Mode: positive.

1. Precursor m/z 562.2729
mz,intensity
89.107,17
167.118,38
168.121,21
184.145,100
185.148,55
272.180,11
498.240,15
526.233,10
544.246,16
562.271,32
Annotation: Small ions: 167.118 C9H15N2O+, 89.107 C4H13N2+. No formula scored well. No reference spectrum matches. It comes off at 52 s.

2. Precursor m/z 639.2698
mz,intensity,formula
355.206,12,
377.189,27,
387.176,14,C17H27N2O8+
405.184,11,
415.168,100,
427.168,21,
455.164,14,C17H29NO13+•
535.256,49,
543.286,49,
639.267,59,precursor
Annotation: Likely formula C23H44N4O15 ([M+Na]+, ion C23H44N4NaO15+). This ion alone may not settle the call. Confidence 0.70. It comes off at 45 s.

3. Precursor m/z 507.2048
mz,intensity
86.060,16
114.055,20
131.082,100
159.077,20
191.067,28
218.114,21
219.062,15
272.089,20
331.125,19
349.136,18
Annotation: Small ions: 159.077 C6H11N2O3+, 131.082 C5H11N2O2+, 114.055 C5H8NO2+, 86.060 C4H8NO+. No formula scored well. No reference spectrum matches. It comes off at 44 s.

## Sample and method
Organism: Burkholderia
Instrument: Orbitrap ID-X
Method: Orbitrap ID-X LC-MS/MS
Extract: XAD resin
Genotype: empty vector control
Title: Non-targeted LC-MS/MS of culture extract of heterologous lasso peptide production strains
